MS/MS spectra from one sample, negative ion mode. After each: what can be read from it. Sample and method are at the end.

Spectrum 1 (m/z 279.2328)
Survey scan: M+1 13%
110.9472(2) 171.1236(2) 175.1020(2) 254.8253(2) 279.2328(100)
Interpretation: Best ion formula, uncertain: C18H31O2-. Another ion of the same compound would help confirm this. RT 7.3 min. Collision energy 25.

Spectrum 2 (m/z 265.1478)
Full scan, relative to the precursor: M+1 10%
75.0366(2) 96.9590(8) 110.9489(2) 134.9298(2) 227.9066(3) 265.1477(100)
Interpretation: Best ion formula, uncertain: C12H25O4S-. RT 7.4 min. Collision energy 25.

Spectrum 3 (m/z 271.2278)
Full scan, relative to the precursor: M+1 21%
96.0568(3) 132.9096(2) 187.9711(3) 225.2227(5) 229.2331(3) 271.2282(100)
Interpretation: Best ion formula, uncertain: C16H31O3-. RT 7.4 min. Collision energy 25.

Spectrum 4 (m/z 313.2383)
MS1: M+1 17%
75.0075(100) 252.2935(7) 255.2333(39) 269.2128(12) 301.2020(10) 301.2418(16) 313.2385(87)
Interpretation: C18H33O4-; most likely C18H34O4 as [M-H]-. No structure assigned. RT 7.4 min. Collision energy 25.

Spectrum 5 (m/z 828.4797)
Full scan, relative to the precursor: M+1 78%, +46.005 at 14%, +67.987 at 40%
143.9432(9) 152.9956(24) 251.2790(8) 255.2328(55)(C16H31O2-) 277.2164(19)(C18H29O2-) 279.2331(28)(C18H31O2-) 301.2187(43) 303.2335(32)(C20H31O2-) 313.7662(9) 341.2169(8) 391.2262(27) 392.0713(9) 459.7881(9) 518.2510(38) 599.3668(9) 741.4498(21)(C43H66O8P- (CH6NNaO2 lost)) 760.4971(34) 768.5434(12) 828.4792(100)(C44H72NNaO10P- precursor)
Interpretation: Tentatively the lipid PS 38:6 (C44H74NO10P, [M+Na-2H]-). Another ion of the same compound would help confirm this. (p = 0.65). RT 7.4 min. Collision energy 25.

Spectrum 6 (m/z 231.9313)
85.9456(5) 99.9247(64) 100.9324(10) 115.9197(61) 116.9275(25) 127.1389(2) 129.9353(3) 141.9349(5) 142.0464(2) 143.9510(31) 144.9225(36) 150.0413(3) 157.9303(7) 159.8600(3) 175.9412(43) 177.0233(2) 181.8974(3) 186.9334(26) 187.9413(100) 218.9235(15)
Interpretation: Reads as inorganic or metal-containing ion. (p = 0.80). RT 7.4 min. Collision energy 25.

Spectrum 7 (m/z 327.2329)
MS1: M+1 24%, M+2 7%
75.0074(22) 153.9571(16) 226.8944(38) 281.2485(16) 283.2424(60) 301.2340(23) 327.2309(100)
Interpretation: Best ion formula, uncertain: C22H31O2-. May be an in-source fragment. RT 7.4 min. Collision energy 25.

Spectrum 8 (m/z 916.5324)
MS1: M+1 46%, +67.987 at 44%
84.1110(5) 112.9846(100)(C2H2NaO4-) 227.2731(13) 301.1936(6) 301.2331(9) 311.0354(6) 487.3421(6)(C30H47O5-) 524.2291(6) 858.5243(10)(C46H78NNaO10P- (C2H2O2 lost))
Interpretation: Best ion formula, uncertain: C48H80NNaO12P-. Another ion of the same compound would help confirm this. (p = 0.56). RT 7.4 min. Collision energy 25.

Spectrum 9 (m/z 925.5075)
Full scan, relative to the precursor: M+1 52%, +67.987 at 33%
152.9947(5) 223.0016(2) 241.0120(10) 255.2324(9)(C16H31O2-) 301.2201(3) 303.2329(15)(C20H31O2-) 391.2258(8) 553.2805(7) 857.5186(100)(C45H78O13P- (CHNaO2 lost))
Interpretation: Probably PI 36:4, C45H79O13P, as [M-H+HCOONa]-. Another ion of the same compound would help confirm this. (p = 0.84). RT 7.4 min. Collision energy 25.

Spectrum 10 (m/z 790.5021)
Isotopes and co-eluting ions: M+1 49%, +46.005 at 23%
219.9015(4) 224.0336(5)(C6H11NO6P-) 229.1959(6)(C17H25-) 255.2328(63)(C16H31O2-) 283.2419(40)(C21H31-) 327.2327(98)(C22H31O2-) 480.2730(11)(C22H43NO8P-) 659.7161(4) 790.5060(100)(C44H73NO9P- precursor)
Interpretation: C44H73NO9P-; most likely C44H74NO9P as [M-H]-. No structure assigned. Class: Glycerophospholipids. (p = 0.86). RT 7.4 min. Collision energy 25.
Chance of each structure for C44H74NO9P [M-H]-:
- CCC=CCC=CCC=CCC=CCC=CCC=CCCC(=O)OC(COC(=O)CCCCCCCCCCCCCCC)COP(=O)(O)OCCNC=O (in silico), p=0.09
- CCC=CCC=CCC=CCC=CCC=CCC=CCCC(=O)OCC(COP(=O)(O)OCCNC(=O)CCCCCCCCCCCCC)OC(=O)CC, p=0.03
- other, p=0.88

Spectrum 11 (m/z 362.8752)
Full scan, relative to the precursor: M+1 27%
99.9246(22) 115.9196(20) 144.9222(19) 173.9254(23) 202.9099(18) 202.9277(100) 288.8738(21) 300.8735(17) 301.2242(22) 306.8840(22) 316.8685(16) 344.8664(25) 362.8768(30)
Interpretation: Reads as inorganic or metal-containing ion. (p = 0.80). RT 7.4 min. Collision energy 25.

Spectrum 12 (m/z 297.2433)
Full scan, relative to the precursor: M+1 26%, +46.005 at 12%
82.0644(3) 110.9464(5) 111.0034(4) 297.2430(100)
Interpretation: Best ion formula, uncertain: C18H33O3-. This scan alone may not settle the call. RT 7.4 min. Collision energy 25.

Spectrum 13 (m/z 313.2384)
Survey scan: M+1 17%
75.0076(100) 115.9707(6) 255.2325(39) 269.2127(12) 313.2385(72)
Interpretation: C18H33O4-; most likely C18H34O4 as [M-H]-. No structure assigned. RT 7.5 min. Collision energy 25.

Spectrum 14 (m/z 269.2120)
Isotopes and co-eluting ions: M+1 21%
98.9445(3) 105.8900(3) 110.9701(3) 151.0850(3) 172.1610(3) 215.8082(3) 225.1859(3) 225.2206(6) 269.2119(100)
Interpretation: The ion is C16H29O3-. This scan alone may not settle the call. RT 7.5 min. Collision energy 25.

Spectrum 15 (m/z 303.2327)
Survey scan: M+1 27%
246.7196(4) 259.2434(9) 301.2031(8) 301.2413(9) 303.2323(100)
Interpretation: The ion is C20H31O2-. This scan alone may not settle the call. RT 7.5 min. Collision energy 25.

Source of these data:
Organism: Mus musculus
Mass spectrometer: Thermo Q Exactive Plus Orbitrap
Study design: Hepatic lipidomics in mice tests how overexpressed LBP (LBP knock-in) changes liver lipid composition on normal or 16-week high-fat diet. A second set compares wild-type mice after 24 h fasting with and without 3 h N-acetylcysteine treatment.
This injection: material: liver; genotype: wild type; time: 3 h NAC; treatment: 24 h fasting then N-acetylcysteine; method: negative mode, reversed phase C18
Dataset: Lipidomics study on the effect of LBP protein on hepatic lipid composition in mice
